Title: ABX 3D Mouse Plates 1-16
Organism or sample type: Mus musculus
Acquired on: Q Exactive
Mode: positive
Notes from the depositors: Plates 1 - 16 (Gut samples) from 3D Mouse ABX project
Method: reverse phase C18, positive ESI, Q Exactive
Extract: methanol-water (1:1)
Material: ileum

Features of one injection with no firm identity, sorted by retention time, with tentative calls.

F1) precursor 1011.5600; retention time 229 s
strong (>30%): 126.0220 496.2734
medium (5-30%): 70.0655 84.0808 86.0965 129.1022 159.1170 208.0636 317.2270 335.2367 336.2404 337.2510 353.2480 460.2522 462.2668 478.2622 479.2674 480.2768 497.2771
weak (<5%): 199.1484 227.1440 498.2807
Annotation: Low-mass fragments fit 159.1170 C12H15+, 129.1022 C6H13N2O+, 86.0965 C5H12N+, 84.0808 C5H10N+, 70.0655 C4H8N+. Possible markers: 86.0965 (leucine or isoleucine immonium).

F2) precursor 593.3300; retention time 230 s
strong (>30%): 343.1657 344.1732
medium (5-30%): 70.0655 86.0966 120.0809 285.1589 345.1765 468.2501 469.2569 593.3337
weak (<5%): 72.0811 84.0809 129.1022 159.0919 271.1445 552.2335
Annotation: C33H45N4O6+; most likely C33H44N4O6 as [M+H]+. No structure assigned. Class: Tetrapyrroles and derivatives. (p = 0.74).
Ranked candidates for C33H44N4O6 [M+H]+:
  0.16 CCC1=C(C)C(Cc2[nH]c(C=C3N=C(CC4NC(=O)C(C)C4CC)C(C)=C3CCC(=O)O)c(CCC(=O)O)c2C)NC1=O (in silico)
  0.84 something else
Fragment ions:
  m/z 70.0655 C4H8N+
  m/z 72.0811 C4H10N+
  m/z 86.0966 C5H12N+
  m/z 120.0809 C8H10N+
  m/z 285.1589 C17H21N2O2+
  m/z 343.1657 C19H23N2O4+
  m/z 344.1732 C19H24N2O4+•
  m/z 468.2501 C26H34N3O5+
  m/z 593.3337 precursor

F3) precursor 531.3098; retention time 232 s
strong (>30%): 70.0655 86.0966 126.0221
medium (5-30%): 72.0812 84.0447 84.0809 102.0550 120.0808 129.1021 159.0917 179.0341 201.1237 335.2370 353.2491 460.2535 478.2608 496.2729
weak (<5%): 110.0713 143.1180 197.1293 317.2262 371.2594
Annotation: C26H47N2O7S+; most likely C26H43NO7S as [M+NH4]+. No structure assigned. A better scan would help confirm this. (p = 0.88).
Ranked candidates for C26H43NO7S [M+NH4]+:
  0.10 CC(CCC(=O)NCCS(=O)(=O)O)C1CCC2C3C(=O)C(O)C4CC(O)CCC4(C)C3CCC12C (in silico)
  0.07 7-oxo-taurodeoxycholate, CC(CCC(=O)NCCS(=O)(=O)O)C1CCC2C3C(=O)CC4CC(O)CCC4(C)C3CC(O)C12C
  0.83 something else
Fragment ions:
  m/z 70.0655 C4H8N+
  m/z 72.0812 C4H10N+
  m/z 84.0447 C4H6NO+
  m/z 84.0809 C5H10N+
  m/z 86.0966 C5H12N+
  m/z 102.0550 C4H8NO2+
  m/z 120.0808 C8H10N+
  m/z 126.0221 C2H8NO3S+
  m/z 129.1021 C6H13N2O+
  m/z 143.1180 C7H15N2O+
  m/z 159.0917 C10H11N2+
  m/z 179.0341 C9H7O4+
  m/z 201.1237 C9H17N2O3+
  m/z 353.2491 C24H33O2+
  m/z 371.2594 C24H35O3+
  m/z 460.2535 C26H38NO4S+
  m/z 478.2608 C26H40NO5S+
  m/z 496.2729 C26H42NO6S+

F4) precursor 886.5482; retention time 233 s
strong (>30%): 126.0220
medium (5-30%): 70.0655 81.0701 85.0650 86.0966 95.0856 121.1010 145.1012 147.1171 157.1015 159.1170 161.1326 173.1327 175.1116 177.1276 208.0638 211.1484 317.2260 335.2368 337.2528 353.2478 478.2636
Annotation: Low-mass fragments fit 173.1327 C13H17+, 161.1326 C12H17+, 159.1170 C12H15+, 157.1015 C12H13+, 147.1171 C11H15+, 145.1012 C11H13+, 121.1010 C9H13+, 95.0856 C7H11+, 86.0966 C5H12N+, 85.0650 C5H9O+, 81.0701 C6H9+, 70.0655 C4H8N+.

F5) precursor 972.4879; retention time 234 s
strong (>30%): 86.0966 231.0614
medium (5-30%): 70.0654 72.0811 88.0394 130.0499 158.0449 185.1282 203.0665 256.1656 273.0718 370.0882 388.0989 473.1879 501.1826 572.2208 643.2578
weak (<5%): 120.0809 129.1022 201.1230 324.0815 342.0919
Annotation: Best ion formula, uncertain: C50H67N8O12+. What was isolated is the M+1 isotope of that ion. (p = 0.65)

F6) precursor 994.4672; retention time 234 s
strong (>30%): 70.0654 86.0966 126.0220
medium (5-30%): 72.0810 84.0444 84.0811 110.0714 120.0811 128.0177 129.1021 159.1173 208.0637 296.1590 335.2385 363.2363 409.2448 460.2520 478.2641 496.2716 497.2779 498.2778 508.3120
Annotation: Low-mass fragments fit 159.1173 C12H15+, 129.1021 C6H13N2O+, 120.0811 C8H10N+, 110.0714 C5H8N3+, 86.0966 C5H12N+, 84.0811 C5H10N+, 84.0444 C4H6NO+, 72.0810 C4H10N+, 70.0654 C4H8N+. Possible markers: 86.0966 (leucine or isoleucine immonium), 70.0654 (proline immonium).

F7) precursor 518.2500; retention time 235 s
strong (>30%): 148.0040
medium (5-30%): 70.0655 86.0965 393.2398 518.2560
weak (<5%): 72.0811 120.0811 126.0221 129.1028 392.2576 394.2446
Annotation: Low-mass fragments fit 86.0965 C5H12N+, 70.0655 C4H8N+.

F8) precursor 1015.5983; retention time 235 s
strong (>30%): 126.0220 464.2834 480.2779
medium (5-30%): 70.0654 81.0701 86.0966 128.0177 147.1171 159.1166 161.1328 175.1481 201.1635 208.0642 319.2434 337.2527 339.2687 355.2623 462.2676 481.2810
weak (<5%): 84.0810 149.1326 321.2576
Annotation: Low-mass fragments fit 161.1328 C12H17+, 159.1166 C12H15+, 147.1171 C11H15+, 86.0966 C5H12N+, 81.0701 C6H9+, 70.0654 C4H8N+.

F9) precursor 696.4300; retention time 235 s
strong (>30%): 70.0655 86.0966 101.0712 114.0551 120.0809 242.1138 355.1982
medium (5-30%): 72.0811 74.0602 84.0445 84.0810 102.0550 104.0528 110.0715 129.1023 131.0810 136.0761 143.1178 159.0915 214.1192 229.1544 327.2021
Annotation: Best ion formula, uncertain: C33H58N7O9+. (p = 0.69).
Fragment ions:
  m/z 70.0655 C4H8N+
  m/z 72.0811 C4H10N+
  m/z 74.0602 C3H8NO+
  m/z 84.0445 C4H6NO+
  m/z 84.0810 C5H10N+
  m/z 86.0966 C5H12N+
  m/z 101.0712 C4H9N2O+
  m/z 102.0550 C4H8NO2+
  m/z 110.0715 C5H8N3+
  m/z 114.0551 C5H8NO2+
  m/z 120.0809 C8H10N+
  m/z 129.1023 C6H13N2O+
  m/z 131.0810 C5H11N2O2+
  m/z 136.0761 C8H10NO+
  m/z 143.1178 C7H15N2O+
  m/z 159.0915 C10H11N2+
  m/z 214.1192 C9H16N3O3+
  m/z 229.1544 C11H21N2O3+
  m/z 242.1138 C10H16N3O4+
  m/z 355.1982 C16H27N4O5+

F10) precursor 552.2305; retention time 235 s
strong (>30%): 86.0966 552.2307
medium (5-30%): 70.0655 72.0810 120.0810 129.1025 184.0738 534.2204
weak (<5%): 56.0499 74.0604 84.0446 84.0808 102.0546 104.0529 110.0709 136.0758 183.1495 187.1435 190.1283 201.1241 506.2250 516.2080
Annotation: Neutral losses: H2O to 534.2204. Low-mass fragments fit 129.1025 C6H13N2O+, 120.0810 C8H10N+, 86.0966 C5H12N+, 84.0808 C5H10N+, 84.0446 C4H6NO+, 72.0810 C4H10N+, 70.0655 C4H8N+. Possible markers: 120.0810 (phenylalanine immonium), 70.0655 (proline immonium). Candidate ion formulas, none certain: C24H34N5O10+ 0.29.

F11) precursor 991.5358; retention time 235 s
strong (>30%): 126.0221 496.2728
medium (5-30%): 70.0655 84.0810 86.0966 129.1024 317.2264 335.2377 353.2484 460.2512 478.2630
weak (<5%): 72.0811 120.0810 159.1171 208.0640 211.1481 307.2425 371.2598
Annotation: Best ion formula, uncertain: C52H83N2O12S2+. (p = 0.71).
Fragment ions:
  m/z 70.0655 C4H8N+
  m/z 72.0811 C4H10N+
  m/z 84.0810 C5H10N+
  m/z 86.0966 C5H12N+
  m/z 126.0221 C2H8NO3S+
  m/z 129.1024 C6H13N2O+
  m/z 208.0640 C7H14NO4S+
  m/z 460.2512 C26H38NO4S+

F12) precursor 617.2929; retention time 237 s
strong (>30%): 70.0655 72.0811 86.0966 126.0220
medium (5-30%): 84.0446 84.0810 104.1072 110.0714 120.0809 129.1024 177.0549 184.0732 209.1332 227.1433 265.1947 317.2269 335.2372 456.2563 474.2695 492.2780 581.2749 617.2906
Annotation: Best ion formula, uncertain: C29H41N6O9+. The call may need more than this one scan. (p = 0.51).
Fragment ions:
  m/z 70.0655 C4H8N+
  m/z 72.0811 C4H10N+
  m/z 84.0446 C4H6NO+
  m/z 84.0810 C5H10N+
  m/z 86.0966 C5H12N+
  m/z 104.1072 C5H14NO+
  m/z 110.0714 C5H8N3+
  m/z 120.0809 C8H10N+
  m/z 129.1024 C6H13N2O+
  m/z 177.0549 C10H9O3+
  m/z 184.0732 C9H12O4+•
  m/z 209.1332 C16H17+
  m/z 227.1433 C16H19O+
  m/z 265.1947 C20H25+
  m/z 317.2269 C24H29+
  m/z 335.2372 C24H31O+
  m/z 456.2563 C21H36N4O7+•
  m/z 581.2749 C29H37N6O7+
  m/z 617.2906 precursor

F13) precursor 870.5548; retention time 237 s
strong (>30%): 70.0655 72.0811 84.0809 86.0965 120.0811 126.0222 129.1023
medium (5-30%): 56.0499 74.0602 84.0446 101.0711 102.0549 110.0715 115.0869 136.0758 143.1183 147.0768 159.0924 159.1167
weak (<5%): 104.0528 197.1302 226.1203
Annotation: Low-mass fragments fit 159.1167 C12H15+, 159.0924 C10H11N2+, 147.0768 C5H11N2O3+, 143.1183 C7H15N2O+, 136.0758 C8H10NO+, 129.1023 C6H13N2O+, 120.0811 C8H10N+, 115.0869 C5H11N2O+, 110.0715 C5H8N3+, 102.0549 C4H8NO2+, 101.0711 C4H9N2O+, 86.0965 C5H12N+, 84.0809 C5H10N+, 84.0446 C4H6NO+, 74.0602 C3H8NO+, 72.0811 C4H10N+, 70.0655 C4H8N+, 56.0499 C3H6N+. Possible markers: 120.0811 (phenylalanine immonium), 110.0715 (histidine immonium), 86.0965 (leucine or isoleucine immonium).

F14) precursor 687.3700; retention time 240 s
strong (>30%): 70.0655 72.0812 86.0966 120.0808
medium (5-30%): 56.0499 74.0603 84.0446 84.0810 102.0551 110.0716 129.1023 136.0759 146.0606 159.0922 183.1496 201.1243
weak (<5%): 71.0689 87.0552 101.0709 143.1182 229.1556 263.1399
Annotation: Low-mass fragments fit 159.0922 C10H11N2+, 136.0759 C8H10NO+, 129.1023 C6H13N2O+, 120.0808 C8H10N+, 110.0716 C5H8N3+, 102.0551 C4H8NO2+, 86.0966 C5H12N+, 84.0810 C5H10N+, 84.0446 C4H6NO+, 74.0603 C3H8NO+, 72.0812 C4H10N+, 70.0655 C4H8N+, 56.0499 C3H6N+. Possible markers: 120.0808 (phenylalanine immonium), 86.0966 (leucine or isoleucine immonium), 84.0810 (lysine or pipecolate immonium). Candidate ion formulas, none certain: C33H55N2O13+ 0.20.

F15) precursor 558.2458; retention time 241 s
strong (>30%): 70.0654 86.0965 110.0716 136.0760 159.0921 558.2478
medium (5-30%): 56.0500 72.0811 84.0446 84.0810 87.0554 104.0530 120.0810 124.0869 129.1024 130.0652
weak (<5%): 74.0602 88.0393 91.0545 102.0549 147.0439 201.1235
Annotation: Low-mass fragments fit 159.0921 C10H11N2+, 136.0760 C8H10NO+, 130.0652 C9H8N+, 129.1024 C6H13N2O+, 124.0869 C6H10N3+, 120.0810 C8H10N+, 110.0716 C5H8N3+, 102.0549 C4H8NO2+, 91.0545 C7H7+, 88.0393 C3H6NO2+, 87.0554 C3H7N2O+, 86.0965 C5H12N+, 84.0810 C5H10N+, 84.0446 C4H6NO+, 74.0602 C3H8NO+, 72.0811 C4H10N+, 70.0654 C4H8N+, 56.0500 C3H6N+. Possible markers: 159.0921 (tryptophan immonium), 136.0760 (tyrosine immonium), 130.0652 (indole methylene).

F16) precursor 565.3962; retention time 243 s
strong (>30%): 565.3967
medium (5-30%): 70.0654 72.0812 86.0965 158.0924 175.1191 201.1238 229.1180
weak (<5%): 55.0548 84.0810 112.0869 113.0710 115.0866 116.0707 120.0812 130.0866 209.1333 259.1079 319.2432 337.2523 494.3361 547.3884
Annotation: Tentatively Arg-CA, CC(CCC(=O)NC(CCCNC(=N)N)C(=O)O)C1CCC2C3C(O)CC4CC(O)CCC4(C)C3CC(O)C12C or a related isomer (C30H52N4O6, [M+H]+). Class: Steroids and steroid derivatives. (p = 0.61).
Fragment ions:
  m/z 55.0548 C4H7+
  m/z 70.0654 C4H8N+
  m/z 72.0812 C4H10N+
  m/z 84.0810 C5H10N+
  m/z 86.0965 C5H12N+
  m/z 112.0869 C5H10N3+
  m/z 113.0710 C5H9N2O+
  m/z 115.0866 C5H11N2O+
  m/z 116.0707 C5H10NO2+
  m/z 120.0812 C8H10N+
  m/z 130.0866 C6H12NO2+
  m/z 158.0924 C6H12N3O2+
  m/z 175.1191 C6H15N4O2+
  m/z 201.1238 C9H17N2O3+
  m/z 209.1333 C16H17+
  m/z 229.1180 C10H17N2O4+
  m/z 259.1079 C14H15N2O3+
  m/z 565.3967 precursor

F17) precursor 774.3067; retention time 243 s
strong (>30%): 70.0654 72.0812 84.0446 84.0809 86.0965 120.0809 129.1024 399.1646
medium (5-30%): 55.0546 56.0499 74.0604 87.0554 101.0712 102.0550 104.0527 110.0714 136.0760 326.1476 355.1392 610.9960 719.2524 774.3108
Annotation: C36H45N7NaO11+; most likely C36H45N7O11 as [M+Na]+. No structure assigned. Class: Polypeptides. This ion alone may not settle the call. (p = 0.81).
Fragment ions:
  m/z 55.0546 C4H7+
  m/z 56.0499 C3H6N+
  m/z 70.0654 C4H8N+
  m/z 72.0812 C4H10N+
  m/z 74.0604 C3H8NO+
  m/z 84.0446 C4H6NO+
  m/z 84.0809 C5H10N+
  m/z 86.0965 C5H12N+
  m/z 87.0554 C3H7N2O+
  m/z 101.0712 C4H9N2O+
  m/z 102.0550 C4H8NO2+
  m/z 110.0714 C5H8N3+
  m/z 120.0809 C8H10N+
  m/z 129.1024 C6H13N2O+
  m/z 136.0760 C8H10NO+
  m/z 774.3108 precursor

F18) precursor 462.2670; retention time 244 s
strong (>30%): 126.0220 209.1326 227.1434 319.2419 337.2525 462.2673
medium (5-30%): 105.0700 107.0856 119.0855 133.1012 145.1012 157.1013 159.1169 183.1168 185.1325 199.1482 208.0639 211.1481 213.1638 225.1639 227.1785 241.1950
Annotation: Best ion formula, uncertain: C26H40NO4S+. (p = 0.64).
Fragment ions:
  m/z 105.0700 C8H9+
  m/z 107.0856 C8H11+
  m/z 119.0855 C9H11+
  m/z 126.0220 C2H8NO3S+
  m/z 133.1012 C10H13+
  m/z 145.1012 C11H13+
  m/z 157.1013 C12H13+
  m/z 159.1169 C12H15+
  m/z 183.1168 C14H15+
  m/z 185.1325 C14H17+
  m/z 199.1482 C15H19+
  m/z 208.0639 C7H14NO4S+
  m/z 209.1326 C16H17+
  m/z 211.1481 C16H19+
  m/z 213.1638 C16H21+
  m/z 225.1639 C17H21+
  m/z 227.1434 C16H19O+
  m/z 241.1950 C18H25+
  m/z 319.2419 C24H31+
  m/z 337.2525 C24H33O+
  m/z 462.2673 precursor

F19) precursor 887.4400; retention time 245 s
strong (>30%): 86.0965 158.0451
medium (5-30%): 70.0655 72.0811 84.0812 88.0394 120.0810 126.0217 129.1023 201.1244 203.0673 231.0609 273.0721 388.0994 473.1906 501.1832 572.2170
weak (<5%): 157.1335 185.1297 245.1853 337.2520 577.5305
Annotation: C38H63N8O16+; most likely C38H62N8O16 as [M+H]+. No structure assigned. (p = 0.81).
Fragment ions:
  m/z 70.0655 C4H8N+
  m/z 72.0811 C4H10N+
  m/z 84.0812 C5H10N+
  m/z 86.0965 C5H12N+
  m/z 88.0394 C3H6NO2+
  m/z 120.0810 C8H10N+
  m/z 129.1023 C6H13N2O+
  m/z 157.1335 C8H17N2O+
  m/z 158.0451 C6H8NO4+
  m/z 201.1244 C9H17N2O3+
  m/z 231.0609 C8H11N2O6+
  m/z 337.2520 C24H33O+

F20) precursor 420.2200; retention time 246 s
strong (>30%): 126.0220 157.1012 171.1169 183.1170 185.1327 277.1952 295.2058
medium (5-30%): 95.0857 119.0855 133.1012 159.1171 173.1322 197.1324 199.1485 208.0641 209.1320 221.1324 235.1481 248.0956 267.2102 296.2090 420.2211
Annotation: Candidate ion formulas, none certain: C23H34NO4S+ 0.84; C26H31ClN3+ 0.14. The first would be C23H33NO4S as [M+H]+. Under C23H34NO4S+: assigned ions: 295.2058 C21H27O+, 277.1952 C21H25+, 267.2102 C20H27+, 248.0956 C10H18NO4S+, 235.1481 C18H19+, 221.1324 C17H17+, 209.1320 C16H17+, 208.0641 C7H14NO4S+, 199.1485 C15H19+, 197.1324 C15H17+, 185.1327 C14H17+, 183.1170 C14H15+, 173.1322 C13H17+, 171.1169 C13H15+, 159.1171 C12H15+, 157.1012 C12H13+, 133.1012 C10H13+, 126.0220 C2H8NO3S+, 119.0855 C9H11+, 95.0857 C7H11+.

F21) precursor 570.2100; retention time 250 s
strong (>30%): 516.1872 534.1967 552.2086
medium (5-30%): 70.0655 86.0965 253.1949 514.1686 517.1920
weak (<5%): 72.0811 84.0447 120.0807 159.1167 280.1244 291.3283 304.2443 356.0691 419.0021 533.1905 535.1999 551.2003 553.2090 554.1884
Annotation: Low-mass fragments fit 86.0965 C5H12N+, 70.0655 C4H8N+. Possible markers: 86.0965 (leucine or isoleucine immonium).

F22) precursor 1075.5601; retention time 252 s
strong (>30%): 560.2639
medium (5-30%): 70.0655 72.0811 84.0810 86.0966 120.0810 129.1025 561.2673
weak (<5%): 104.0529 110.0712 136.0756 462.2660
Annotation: Low-mass fragments fit 129.1025 C6H13N2O+, 120.0810 C8H10N+, 86.0966 C5H12N+, 84.0810 C5H10N+, 72.0811 C4H10N+, 70.0655 C4H8N+. Possible markers: 86.0966 (leucine or isoleucine immonium), 70.0655 (proline immonium).
